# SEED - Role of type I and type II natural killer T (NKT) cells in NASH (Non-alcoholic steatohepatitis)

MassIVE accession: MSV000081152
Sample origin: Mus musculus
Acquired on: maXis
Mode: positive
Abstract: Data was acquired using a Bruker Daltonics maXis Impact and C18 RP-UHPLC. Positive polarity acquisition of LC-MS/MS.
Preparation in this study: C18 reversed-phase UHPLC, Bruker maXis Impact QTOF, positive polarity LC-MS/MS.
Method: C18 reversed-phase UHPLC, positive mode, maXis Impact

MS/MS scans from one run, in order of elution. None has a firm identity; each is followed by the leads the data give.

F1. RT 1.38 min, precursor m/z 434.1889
127.086   146 [C6H11N2O+] | 146.028   85 | 152.056   47 | 159.059   52 [C6H11N2OS+] | 161.076   46 | 169.095   334 [C6H11N5O+•] | 170.101   76 | 201.068   297 [C8H13N2O2S+] |
215.084   45 [C7H13N5OS+•] | 218.094   51 [C13H14O3+•] | 235.058   40 | 240.166   48 [C7H22N5O4+] | 257.200   100 | 272.143   106 [C12H22N3O2S+] | 281.139   40 | 289.170   85 [C12H25N4O2S+] |
306.128   138 [C15H20N3O2S+] | 308.208   44 [C15H26N5O2+] | 323.157   156 [C12H27N4O2S2+] | 325.152   51 [C15H25N4S2+] | 347.152   48 | 374.167   68 [C15H28N5O2S2+ (loss of C2H4O2)] | 392.179   107 [C15H30N5O3S2+ (loss of C2H2O)] | 406.195   78 [C16H32N5O3S2+ (loss of CO)] |
416.183   110 | 417.169   52 | 434.191   1000 [C17H32N5O4S2+ (precursor)]
Assignment: C17H32N5O4S2+; most likely C17H31N5O4S2 as [M+H]+. No structure assigned. This scan alone may not settle the call.

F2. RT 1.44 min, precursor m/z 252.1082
84.045   41 [C4H6NO+] | 84.081   24 | 84.961   34 | 94.039   26 | 110.073   25 | 117.057   48 | 119.035   61 [C5H3N4+] | 130.085   50 |
136.061   392 [C5H6N5+] | 137.046   1000 [C5H5N4O+] | 138.051   43 | 193.097   46 | 198.929   85 | 216.940   147 | 217.938   39 | 231.934   28 |
234.951   700 | 235.950   90 | 236.948   24 | 238.917   35
Assignment: Tentatively Deoxyadenosine, Nc1ncnc2c1ncn2C1CC(O)C(CO)O1 (C10H13N5O3, [M+H]+).
Possible structures for C10H13N5O3 [M+H]+ (probability): Deoxyadenosine, Nc1ncnc2c1ncn2C1CC(O)C(CO)O1 (0.62) | cordycepin, Nc1ncnc2c1ncn2C1OC(CO)CC1O (0.05) | 5'-deoxyadenosine, CC1OC(n2cnc3c(N)ncnc32)C(O)C1O (0.04) | something else (0.29)

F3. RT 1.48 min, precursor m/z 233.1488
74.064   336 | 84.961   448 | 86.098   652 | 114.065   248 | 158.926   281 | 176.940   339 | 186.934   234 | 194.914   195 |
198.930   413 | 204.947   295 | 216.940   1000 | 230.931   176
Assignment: Ion formula probably C10H21N2O4+. Some main peaks are unassigned, so the spectrum may be mixed.

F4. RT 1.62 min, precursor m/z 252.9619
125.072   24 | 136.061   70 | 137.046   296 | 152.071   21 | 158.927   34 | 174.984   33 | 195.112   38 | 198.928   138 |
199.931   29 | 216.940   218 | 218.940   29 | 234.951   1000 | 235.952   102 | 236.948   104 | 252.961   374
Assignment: Reads as inorganic or metal-containing ion.

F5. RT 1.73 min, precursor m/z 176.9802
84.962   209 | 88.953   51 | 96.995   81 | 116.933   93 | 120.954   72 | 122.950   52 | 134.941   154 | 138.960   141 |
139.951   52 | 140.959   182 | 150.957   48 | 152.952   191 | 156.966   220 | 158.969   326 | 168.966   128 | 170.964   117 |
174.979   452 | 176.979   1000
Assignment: Reads as inorganic or metal-containing ion.

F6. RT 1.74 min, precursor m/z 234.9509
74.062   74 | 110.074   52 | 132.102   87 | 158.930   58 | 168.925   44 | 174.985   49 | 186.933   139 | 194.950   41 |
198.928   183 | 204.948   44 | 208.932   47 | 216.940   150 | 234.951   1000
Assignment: Reads as inorganic or metal-containing ion.

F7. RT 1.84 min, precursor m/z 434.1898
72.082   60 | 112.040   44 [C5H6NO2+] | 127.085   148 | 129.139   63 [C7H17N2+] | 156.126   34 | 159.061   79 | 169.098   345 [C8H13N2O2+] | 170.098   37 |
183.112   51 [C7H13N5O+•] | 201.068   358 [C6H11N5OS+•] | 202.071   37 | 218.093   44 [C11H12N3O2+] | 235.060   73 [C10H9N3O4+•] | 240.170   57 | 246.125   38 | 257.198   98 [C12H25N4O2+] |
272.142   112 [C12H22N3O2S+] | 274.156   34 | 289.169   82 [C12H25N4O2S+] | 304.113   41 | 306.132   76 | 323.158   148 [C12H27N4O2S2+] | 374.170   79 | 375.151   50 [C15H27N4O3S2+ (loss of C2H5NO)] |
392.178   166 [C15H30N5O3S2+ (loss of C2H2O)] | 393.183   36 | 416.175   108 | 434.189   1000 [C17H32N5O4S2+ (precursor)]
Assignment: C17H32N5O4S2+; most likely C17H31N5O4S2 as [M+H]+. No structure assigned. Class: Carboxylic acids and derivatives.

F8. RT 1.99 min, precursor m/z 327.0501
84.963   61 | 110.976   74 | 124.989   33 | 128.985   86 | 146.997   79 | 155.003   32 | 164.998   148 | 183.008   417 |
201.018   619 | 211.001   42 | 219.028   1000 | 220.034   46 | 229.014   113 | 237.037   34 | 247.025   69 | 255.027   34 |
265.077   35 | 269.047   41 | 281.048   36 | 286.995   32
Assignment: Tentative formulas, best first: C12H16NaO7S+, score 0.12. Neutral losses: C6H10O5 to 164.998.

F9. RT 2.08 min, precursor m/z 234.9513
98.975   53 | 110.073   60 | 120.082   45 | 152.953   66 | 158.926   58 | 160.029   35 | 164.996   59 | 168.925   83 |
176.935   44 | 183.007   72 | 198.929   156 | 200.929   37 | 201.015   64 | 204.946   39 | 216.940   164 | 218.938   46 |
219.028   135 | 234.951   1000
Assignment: Reads as inorganic or metal-containing ion.

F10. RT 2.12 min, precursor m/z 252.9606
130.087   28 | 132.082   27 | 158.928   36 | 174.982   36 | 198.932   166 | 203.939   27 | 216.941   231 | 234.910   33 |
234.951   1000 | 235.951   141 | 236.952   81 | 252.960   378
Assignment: Reads as inorganic or metal-containing ion.

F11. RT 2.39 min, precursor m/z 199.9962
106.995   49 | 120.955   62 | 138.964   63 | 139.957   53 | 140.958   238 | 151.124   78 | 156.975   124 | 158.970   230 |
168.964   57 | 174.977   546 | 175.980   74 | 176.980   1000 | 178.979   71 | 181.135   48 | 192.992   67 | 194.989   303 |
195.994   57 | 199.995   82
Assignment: Reads as inorganic or metal-containing ion.

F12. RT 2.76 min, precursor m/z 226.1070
70.068   83 | 82.067   24 | 84.083   95 | 86.098   93 | 101.062   27 | 103.059   25 | 108.082   26 | 110.071   52 |
116.071   69 [C5H10NO2+] | 120.081   32 | 126.055   1000 [C6H8NO2+] | 127.040   253 | 130.066   44 [C9H8N+ (loss of C2H8O4)] | 136.071   36 | 138.055   36 | 138.096   26 |
139.063   29 | 152.069   25 | 156.973   26 | 160.080   24 | 166.085   44 [C9H12NO2+ (loss of C2H4O2)] | 174.985   96 | 176.981   26 | 179.048   25 |
184.969   83 | 208.057   25 | 208.096   99 | 226.107   432 [C11H16NO4+ (precursor)]
Assignment: The ion is C11H16NO4+. This scan alone may not settle the call.

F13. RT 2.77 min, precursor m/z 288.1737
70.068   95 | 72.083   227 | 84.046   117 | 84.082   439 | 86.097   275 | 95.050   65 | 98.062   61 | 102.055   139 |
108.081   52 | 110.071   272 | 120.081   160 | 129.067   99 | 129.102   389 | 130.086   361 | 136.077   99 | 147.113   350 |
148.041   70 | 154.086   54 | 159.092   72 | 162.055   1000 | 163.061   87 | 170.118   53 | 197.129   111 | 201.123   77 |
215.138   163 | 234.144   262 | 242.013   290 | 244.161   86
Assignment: Fragments with one fitting formula: 170.118 C9H16NO2+, 154.086 C8H12NO2+, 147.113 C6H15N2O2+, 130.086 C6H12NO2+, 129.102 C6H13N2O+, 120.081 C8H10N+, 110.071 C5H8N3+, 108.081 C7H10N+, 102.055 C4H8NO2+. Commonly read as 120.081 (phenylalanine immonium), 110.071 (histidine immonium), though other structures fit.

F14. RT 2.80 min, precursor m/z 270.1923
70.068   124 | 84.046   66 | 84.082   187 [C5H10N+] | 86.098   121 | 98.062   277 | 103.056   77 | 110.072   205 [C5H8N3+] | 116.072   124 |
120.082   346 [C8H10N+] | 125.071   54 [C6H9N2O+] | 129.104   94 | 136.076   123 [C8H10NO+] | 137.061   82 [C8H9O2+] | 138.126   121 | 140.071   130 [C7H10NO2+] | 141.104   198 |
151.087   67 [C8H11N2O+] | 155.069   53 | 158.086   50 | 166.123   134 [C10H16NO+] | 169.099   155 | 175.120   54 | 183.151   520 | 211.144   1000 [C11H19N2O2+ (loss of CH5N3)] |
212.148   86 | 224.129   138 | 253.162   94 | 270.192   147 [C12H24N5O2+ (precursor)]
Assignment: [M+H]+ of C12H23N5O2; a weak lead is cyclo(L-Leu-Arg), CC(C)CC1NC(=O)C(CCCNC(=N)N)NC1=O or something close to it. Class: Carboxylic acids and derivatives. This scan alone may not settle the call.
Possible structures for C12H23N5O2 [M+H]+ (probability): cyclo(L-Leu-Arg), CC(C)CC1NC(=O)C(CCCNC(=N)N)NC1=O (0.39) | CCC(C)C1NC(=O)C(CCCNC(=N)N)NC1=O (in silico) (0.06) | something else (0.55)

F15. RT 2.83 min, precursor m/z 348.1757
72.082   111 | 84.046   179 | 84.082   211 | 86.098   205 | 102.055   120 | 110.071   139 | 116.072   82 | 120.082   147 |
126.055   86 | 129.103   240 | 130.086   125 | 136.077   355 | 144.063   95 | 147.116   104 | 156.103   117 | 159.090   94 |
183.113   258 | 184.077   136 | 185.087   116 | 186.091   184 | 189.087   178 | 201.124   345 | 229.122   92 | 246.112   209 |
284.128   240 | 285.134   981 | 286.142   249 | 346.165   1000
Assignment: C14H26N3O7+; most likely C14H25N3O7 as [M+H]+. No structure assigned.

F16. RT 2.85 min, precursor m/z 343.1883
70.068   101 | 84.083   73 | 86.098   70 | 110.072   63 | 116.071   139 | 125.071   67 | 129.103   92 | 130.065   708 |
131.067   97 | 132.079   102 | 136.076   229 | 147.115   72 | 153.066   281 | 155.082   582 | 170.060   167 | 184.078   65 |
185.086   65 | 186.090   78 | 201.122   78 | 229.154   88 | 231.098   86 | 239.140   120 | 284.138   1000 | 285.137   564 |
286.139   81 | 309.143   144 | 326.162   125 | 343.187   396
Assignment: Tentative formulas, best first: C17H23N6O2+, score 0.18. Neutral losses: NH3 to 326.162. Fragments with one fitting formula: 155.082 C7H11N2O2+, 153.066 C7H9N2O2+, 136.076 C8H10NO+, 130.065 C9H8N+, 129.103 C6H13N2O+, 125.071 C6H9N2O+, 116.071 C5H10NO2+, 110.072 C5H8N3+. Commonly read as 136.076 (tyrosine immonium), 130.065 (indole methylene), though other structures fit.

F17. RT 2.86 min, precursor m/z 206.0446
103.055   34 | 104.049   41 [C7H6N+] | 105.036   49 | 118.066   66 | 120.080   38 | 132.045   977 [C8H6NO+ (loss of C2H2O3)] | 132.082   30 | 133.045   34 |
133.079   22 | 138.963   33 | 143.072   22 | 144.081   73 | 146.062   54 | 148.035   21 | 156.975   24 | 160.041   170 |
161.043   28 | 174.985   51 | 176.069   28 | 178.050   1000 [C9H8NO3+ (loss of CO)] | 179.054   52 | 184.971   29
Assignment: The ion is C10H8NO4+. This scan alone may not settle the call.
Possible structures for C10H7NO4 [M+H]+ (probability): xanthurenic acid, O=C(O)c1cc(O)c2cccc(O)c2n1 (0.13) | 6-hydroxykynurenic acid, O=C(O)c1cc(=O)c2cc(O)ccc2[nH]1 (0.03) | 8-hydroperoxyquinoline-2-carboxylic acid, O=C(O)c1ccc2cccc(OO)c2n1 (0.03) | something else (0.81)

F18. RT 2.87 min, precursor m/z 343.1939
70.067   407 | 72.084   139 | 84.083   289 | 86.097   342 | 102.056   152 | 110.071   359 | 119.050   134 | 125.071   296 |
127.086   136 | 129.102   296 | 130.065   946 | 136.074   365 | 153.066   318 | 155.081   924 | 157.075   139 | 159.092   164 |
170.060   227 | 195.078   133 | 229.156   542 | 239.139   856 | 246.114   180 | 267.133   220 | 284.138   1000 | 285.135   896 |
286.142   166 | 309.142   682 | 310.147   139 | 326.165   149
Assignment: Fragments with one fitting formula: 159.092 C10H11N2+, 130.065 C9H8N+, 129.102 C6H13N2O+, 125.071 C6H9N2O+, 110.071 C5H8N3+. Commonly read as 159.092 (tryptophan immonium), 130.065 (indole methylene), 110.071 (histidine immonium), though other structures fit.

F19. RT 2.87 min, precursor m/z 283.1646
83.061   121 [C4H7N2+] | 84.048   20 | 84.081   120 [C5H10N+] | 86.098   75 | 95.060   25 [C5H7N2+] | 101.060   62 [C5H9O2+] | 108.045   25 [C6H6NO+] | 110.071   46 |
114.067   25 | 119.036   32 | 120.081   105 [C8H10N+] | 123.054   20 [C6H7N2O+] | 129.102   44 [C6H13N2O+] | 130.087   52 [C6H12NO2+] | 133.031   21 | 136.063   168 [C7H8N2O+•] |
137.107   32 [C8H13N2+] | 147.111   26 | 150.060   22 | 160.078   31 | 162.043   50 | 165.102   38 [C9H13N2O+] | 172.069   28 | 183.113   411 [C9H15N2O2+] |
184.117   42 | 237.095   23 | 281.151   42 | 283.165   1000 [C14H23N2O4+ (precursor)]
Assignment: Ion formula probably C14H23N2O4+. This scan alone may not settle the call.
